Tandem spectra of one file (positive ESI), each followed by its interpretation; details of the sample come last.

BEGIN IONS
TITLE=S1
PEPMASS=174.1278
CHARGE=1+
60.9161 1
67.8798 6
67.8840 6
87.0442 4
87.9957 1
88.0216 2
118.0651 6 C8H8N+ (loss of C4H8)
130.0321 2
132.0809 15 C9H10N+ (loss of C3H6)
133.0842 1
144.0812 2 C10H10N+ (loss of C2H6)
145.0887 2 C10H11N+•
146.0959 1 C10H12N+ (loss of C2H4)
159.1046 5 C11H13N+•
174.1278 100 C12H16N+ precursor
END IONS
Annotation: Likely 2,2,4-Trimethyl-1,2-dihydroquinoline, CC1=CC(C)(C)Nc2ccccc21 (C12H15N, [M+H]+). A better scan would help confirm this. Confidence 0.82. Eluted at 579 s. Energy setting: 30.
Chance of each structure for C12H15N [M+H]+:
  2,2,4-Trimethyl-1,2-dihydroquinoline, CC1=CC(C)(C)Nc2ccccc21, p=0.82
  not listed, p=0.18

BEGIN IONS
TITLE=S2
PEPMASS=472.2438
67.9636 7
73.0289 29 C3H5O2+
80.0548 14
87.0442 44 C4H7O2+
89.0598 87 C4H9O2+
102.0675 12
103.0389 21 C4H7O3+
124.0808 7
131.0703 9 C6H11O3+
133.0859 53 C6H13O3+
155.0990 7
177.1120 24 C8H17O4+
180.1018 100 C10H14NO2+
199.1252 13
221.1380 11
303.1705 23
347.1604 29 C16H28O6P+
472.2435 26 C23H39NO7P+ precursor
END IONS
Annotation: Tentative composition C23H39NO7P+. The call may need more than this one scan. Confidence 0.61. The spectrum may be mixed. Eluted at 573 s. Energy setting: 30.

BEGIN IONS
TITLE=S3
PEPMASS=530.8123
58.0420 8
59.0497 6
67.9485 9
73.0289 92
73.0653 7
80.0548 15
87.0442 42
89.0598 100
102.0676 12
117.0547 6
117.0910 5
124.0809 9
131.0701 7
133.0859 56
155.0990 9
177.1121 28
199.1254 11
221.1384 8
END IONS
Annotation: Low-mass fragments fit 133.0859 C6H13O3+, 131.0701 C6H11O3+, 117.0547 C5H9O3+, 89.0598 C4H9O2+, 87.0442 C4H7O2+, 73.0653 C4H9O+, 73.0289 C3H5O2+, 59.0497 C3H7O+. Formula: undetermined. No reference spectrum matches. The spectrum may be mixed. Eluted at 575 s. Energy setting: 30.

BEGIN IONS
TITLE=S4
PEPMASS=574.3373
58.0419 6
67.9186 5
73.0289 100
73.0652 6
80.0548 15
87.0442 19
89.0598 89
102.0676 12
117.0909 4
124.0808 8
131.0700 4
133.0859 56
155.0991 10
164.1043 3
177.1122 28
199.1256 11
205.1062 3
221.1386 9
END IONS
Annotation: Low-mass fragments fit 133.0859 C6H13O3+, 89.0598 C4H9O2+, 87.0442 C4H7O2+, 73.0652 C4H9O+, 73.0289 C3H5O2+. Formula: undetermined. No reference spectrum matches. Eluted at 584 s. Energy setting: 30.

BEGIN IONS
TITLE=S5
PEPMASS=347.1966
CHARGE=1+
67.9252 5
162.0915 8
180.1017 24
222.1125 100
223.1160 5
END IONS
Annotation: Candidate ion formulas, none certain: C19H27N2O4+, score 0.88. The first would be C19H26N2O4 as [M+H]+. Assuming C19H27N2O4+: fragments: 222.1125 C12H16NO3+, 180.1017 C10H14NO2+, 162.0915 C10H12NO+. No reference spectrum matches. Eluted at 583 s. Energy setting: 30.

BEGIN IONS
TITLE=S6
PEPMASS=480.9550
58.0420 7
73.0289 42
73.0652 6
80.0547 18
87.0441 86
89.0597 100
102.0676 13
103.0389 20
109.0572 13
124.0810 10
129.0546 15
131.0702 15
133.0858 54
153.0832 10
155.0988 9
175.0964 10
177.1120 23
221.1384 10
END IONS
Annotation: Low-mass fragments fit 133.0858 C6H13O3+, 131.0702 C6H11O3+, 129.0546 C6H9O3+, 103.0389 C4H7O3+, 89.0597 C4H9O2+, 87.0441 C4H7O2+, 73.0652 C4H9O+, 73.0289 C3H5O2+. Formula: undetermined. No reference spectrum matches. The spectrum may be mixed. Eluted at 578 s. Energy setting: 30.

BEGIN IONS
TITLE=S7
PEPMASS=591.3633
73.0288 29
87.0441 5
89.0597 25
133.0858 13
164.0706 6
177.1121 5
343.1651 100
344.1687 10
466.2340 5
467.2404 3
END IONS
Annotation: Reads as multiply charged ion. This ion alone may not settle the call. Confidence 0.90. The spectrum may be mixed. Eluted at 580 s. Energy setting: 30.

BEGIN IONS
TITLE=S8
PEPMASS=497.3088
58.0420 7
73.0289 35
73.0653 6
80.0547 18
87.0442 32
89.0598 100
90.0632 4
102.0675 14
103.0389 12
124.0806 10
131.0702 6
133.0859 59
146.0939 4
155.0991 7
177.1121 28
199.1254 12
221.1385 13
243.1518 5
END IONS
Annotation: Low-mass fragments fit 133.0859 C6H13O3+, 131.0702 C6H11O3+, 103.0389 C4H7O3+, 89.0598 C4H9O2+, 87.0442 C4H7O2+, 73.0653 C4H9O+, 73.0289 C3H5O2+. Formula: undetermined. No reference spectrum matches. The spectrum may be mixed. Eluted at 577 s. Energy setting: 30.

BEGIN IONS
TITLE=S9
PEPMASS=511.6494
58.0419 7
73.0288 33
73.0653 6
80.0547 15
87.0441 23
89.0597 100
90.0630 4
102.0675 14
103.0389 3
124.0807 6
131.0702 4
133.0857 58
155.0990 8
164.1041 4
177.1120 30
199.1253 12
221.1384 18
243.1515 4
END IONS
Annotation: Reads as multiply charged ion. This ion alone may not settle the call. Confidence 0.90. The spectrum may be mixed. Eluted at 581 s. Energy setting: 30.

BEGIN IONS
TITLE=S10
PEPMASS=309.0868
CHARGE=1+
59.0499 4
67.8840 3
67.8882 3
206.0836 7
235.0863 4 C15H11N2O+ (loss of C2H2O3)
263.0814 87 C16H11N2O2+ (loss of CH2O2)
264.0847 6
281.0919 31 C16H13N2O3+ (loss of CO)
282.0954 3
309.0869 100 C17H13N2O4+ precursor
END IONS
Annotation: Likely Flazin, O=C(O)c1cc2c([nH]c3ccccc32)c(-c2ccc(CO)o2)n1 (C17H12N2O4, [M+H]+). Likely class: Harmala alkaloids. Confidence 0.79. Eluted at 585 s. Energy setting: 30.
Chance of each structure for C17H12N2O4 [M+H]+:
  Flazin, O=C(O)c1cc2c([nH]c3ccccc32)c(-c2ccc(CO)o2)n1, p=0.79
  not listed, p=0.21

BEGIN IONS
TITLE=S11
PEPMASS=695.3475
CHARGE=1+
87.0441 4
89.0597 30 C4H9O2+
133.0858 17 C6H13O3+
149.0234 14 C8H5O3+
177.1121 6 C8H17O4+
193.0495 36 C10H9O4+
237.0757 100 C12H13O5+
238.0793 4
281.1017 10 C14H17O6+
325.1284 5 C16H21O7+
369.1537 5 C18H25O8+
END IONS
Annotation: Ion C32H55O16+, likely [M+H]+ of C32H54O16; structure open. Confidence 0.82. Eluted at 581 s. Energy setting: 30.
Chance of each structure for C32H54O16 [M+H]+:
  O=C(OCCOCCOCCOCCOCCOCCO)c1ccc(C(=O)OCCOCCOCCOCCOCCOCCO)cc1 (in silico), p=0.06
  O=C(OCCOCCOCCOCCOCCOCCO)c1ccccc1C(=O)OCCOCCOCCOCCOCCOCCO (in silico), p=0.04
  not listed, p=0.90

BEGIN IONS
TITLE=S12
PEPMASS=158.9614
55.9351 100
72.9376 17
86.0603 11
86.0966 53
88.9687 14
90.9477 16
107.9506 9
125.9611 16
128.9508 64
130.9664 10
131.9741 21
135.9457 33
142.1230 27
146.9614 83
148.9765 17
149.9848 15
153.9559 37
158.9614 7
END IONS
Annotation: Reads as inorganic or metal-containing ion. Confidence 0.80. Eluted at 579 s. Energy setting: 30.

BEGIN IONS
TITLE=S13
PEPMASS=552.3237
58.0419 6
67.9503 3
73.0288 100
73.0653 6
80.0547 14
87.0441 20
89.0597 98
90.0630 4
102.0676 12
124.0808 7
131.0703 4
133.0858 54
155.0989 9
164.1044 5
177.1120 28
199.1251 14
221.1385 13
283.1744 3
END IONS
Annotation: Low-mass fragments fit 133.0858 C6H13O3+, 89.0597 C4H9O2+, 87.0441 C4H7O2+, 73.0653 C4H9O+, 73.0288 C3H5O2+. Formula: undetermined. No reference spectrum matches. Eluted at 578 s. Energy setting: 30.

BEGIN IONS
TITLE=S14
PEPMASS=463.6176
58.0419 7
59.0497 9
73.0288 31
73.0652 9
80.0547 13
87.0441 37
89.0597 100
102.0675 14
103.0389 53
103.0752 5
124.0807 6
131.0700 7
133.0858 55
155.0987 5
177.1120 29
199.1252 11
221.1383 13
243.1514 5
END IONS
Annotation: Low-mass fragments fit 133.0858 C6H13O3+, 131.0700 C6H11O3+, 103.0752 C5H11O2+, 103.0389 C4H7O3+, 89.0597 C4H9O2+, 87.0441 C4H7O2+, 73.0652 C4H9O+, 73.0288 C3H5O2+, 59.0497 C3H7O+. Formula: undetermined. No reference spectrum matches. The spectrum may be mixed. Eluted at 572 s. Energy setting: 30.

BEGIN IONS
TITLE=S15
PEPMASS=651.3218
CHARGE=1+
87.0443 5 C4H7O2+
89.0597 31 C4H9O2+
133.0859 16 C6H13O3+
149.0233 12 C8H5O3+
177.1122 6 C8H17O4+
180.1016 4
193.0495 32 C10H9O4+
237.0757 100 C12H13O5+
238.0789 5
281.1018 10 C14H17O6+
325.1295 4
369.1555 5 C18H25O8+
END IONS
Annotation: Ion C30H51O15+, likely [M+H]+ of C30H50O15; structure open. Confidence 0.88. Eluted at 574 s. Energy setting: 30.

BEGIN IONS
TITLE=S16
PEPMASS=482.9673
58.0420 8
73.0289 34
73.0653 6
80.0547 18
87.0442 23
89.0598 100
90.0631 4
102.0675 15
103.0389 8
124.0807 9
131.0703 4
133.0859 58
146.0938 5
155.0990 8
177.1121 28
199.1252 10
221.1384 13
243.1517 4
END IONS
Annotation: Low-mass fragments fit 133.0859 C6H13O3+, 103.0389 C4H7O3+, 89.0598 C4H9O2+, 87.0442 C4H7O2+, 73.0653 C4H9O+, 73.0289 C3H5O2+. Formula: undetermined. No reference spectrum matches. The spectrum may be mixed. Eluted at 575 s. Energy setting: 30.

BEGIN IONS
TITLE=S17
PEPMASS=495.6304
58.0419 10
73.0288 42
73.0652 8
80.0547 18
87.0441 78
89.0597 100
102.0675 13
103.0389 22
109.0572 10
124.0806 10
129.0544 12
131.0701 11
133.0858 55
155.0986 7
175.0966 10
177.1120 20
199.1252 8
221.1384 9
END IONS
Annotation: Low-mass fragments fit 133.0858 C6H13O3+, 131.0701 C6H11O3+, 129.0544 C6H9O3+, 103.0389 C4H7O3+, 89.0597 C4H9O2+, 87.0441 C4H7O2+, 73.0652 C4H9O+, 73.0288 C3H5O2+. Formula: undetermined. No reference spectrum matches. The spectrum may be mixed. Eluted at 583 s. Energy setting: 30.

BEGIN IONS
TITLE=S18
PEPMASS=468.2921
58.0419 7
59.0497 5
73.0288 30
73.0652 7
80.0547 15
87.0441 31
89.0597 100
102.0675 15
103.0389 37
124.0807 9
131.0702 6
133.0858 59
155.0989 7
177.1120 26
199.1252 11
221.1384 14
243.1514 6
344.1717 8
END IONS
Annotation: Low-mass fragments fit 133.0858 C6H13O3+, 131.0702 C6H11O3+, 103.0389 C4H7O3+, 89.0597 C4H9O2+, 87.0441 C4H7O2+, 73.0652 C4H9O+, 73.0288 C3H5O2+, 59.0497 C3H7O+. Formula: undetermined. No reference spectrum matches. The spectrum may be mixed. Eluted at 572 s. Energy setting: 30.

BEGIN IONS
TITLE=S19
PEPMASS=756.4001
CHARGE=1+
87.0441 5 C4H7O2+
89.0597 42 C4H9O2+
133.0858 22 C6H13O3+
149.0234 24 C8H5O3+
177.1119 9 C8H17O4+
193.0495 89 C10H9O4+
194.0530 4
237.0757 100 C12H13O5+
238.0789 4
281.1020 6 C14H17O6+
325.1284 7 C16H21O7+
369.1544 7 C18H25O8+
721.3621 4
739.3751 13 C34H59O17+ (loss of NH3)
756.4008 25 C34H62NO17+ precursor
END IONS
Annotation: Ion C34H62NO17+, likely [M+NH4]+ of C34H58O17; structure open. Confidence 0.70. Eluted at 584 s. Energy setting: 30.

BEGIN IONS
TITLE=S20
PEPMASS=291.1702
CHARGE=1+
106.0653 3
166.0862 100 C9H12NO2+
167.0896 4
END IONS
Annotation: Tentative composition C16H23N2O3+. Confidence 0.64. Eluted at 579 s. Energy setting: 30.

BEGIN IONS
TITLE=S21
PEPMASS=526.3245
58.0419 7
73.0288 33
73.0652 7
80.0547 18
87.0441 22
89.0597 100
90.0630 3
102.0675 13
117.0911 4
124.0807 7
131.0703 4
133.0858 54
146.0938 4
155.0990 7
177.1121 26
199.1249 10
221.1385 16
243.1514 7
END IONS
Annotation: Reads as multiply charged ion. This ion alone may not settle the call. Confidence 0.90. The spectrum may be mixed. Eluted at 585 s. Energy setting: 30.

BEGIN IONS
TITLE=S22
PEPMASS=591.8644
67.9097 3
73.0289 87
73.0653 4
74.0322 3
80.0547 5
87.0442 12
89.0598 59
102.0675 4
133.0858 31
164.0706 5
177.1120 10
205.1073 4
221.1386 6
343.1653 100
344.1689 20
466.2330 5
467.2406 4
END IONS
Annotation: Low-mass fragments fit 133.0858 C6H13O3+, 89.0598 C4H9O2+, 87.0442 C4H7O2+, 73.0289 C3H5O2+. Formula: undetermined. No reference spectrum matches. The spectrum may be mixed. Eluted at 582 s. Energy setting: 30.

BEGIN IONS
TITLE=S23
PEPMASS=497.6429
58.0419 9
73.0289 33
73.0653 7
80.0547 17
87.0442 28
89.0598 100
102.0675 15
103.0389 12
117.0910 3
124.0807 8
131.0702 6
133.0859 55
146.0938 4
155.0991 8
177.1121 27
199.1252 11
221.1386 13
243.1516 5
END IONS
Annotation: Low-mass fragments fit 133.0859 C6H13O3+, 131.0702 C6H11O3+, 103.0389 C4H7O3+, 89.0598 C4H9O2+, 87.0442 C4H7O2+, 73.0653 C4H9O+, 73.0289 C3H5O2+. Formula: undetermined. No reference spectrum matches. The spectrum may be mixed. Eluted at 578 s. Energy setting: 30.

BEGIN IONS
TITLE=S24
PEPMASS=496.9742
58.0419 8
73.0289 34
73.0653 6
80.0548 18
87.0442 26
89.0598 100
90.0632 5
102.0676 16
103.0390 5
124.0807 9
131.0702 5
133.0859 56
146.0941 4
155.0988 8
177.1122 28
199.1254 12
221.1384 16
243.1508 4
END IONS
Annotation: Reads as multiply charged ion. This ion alone may not settle the call. Confidence 0.90. The spectrum may be mixed. Eluted at 576 s. Energy setting: 30.

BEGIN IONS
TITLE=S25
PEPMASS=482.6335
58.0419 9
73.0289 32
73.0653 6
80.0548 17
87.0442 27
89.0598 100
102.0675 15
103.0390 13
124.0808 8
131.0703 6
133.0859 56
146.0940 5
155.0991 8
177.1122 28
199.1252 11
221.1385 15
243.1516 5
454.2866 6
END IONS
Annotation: Low-mass fragments fit 133.0859 C6H13O3+, 131.0703 C6H11O3+, 103.0390 C4H7O3+, 89.0598 C4H9O2+, 87.0442 C4H7O2+, 73.0653 C4H9O+, 73.0289 C3H5O2+. Formula: undetermined. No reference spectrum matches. The spectrum may be mixed. Eluted at 573 s. Energy setting: 30.

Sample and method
MS platform: Thermo Scientific Q Exactive Plus
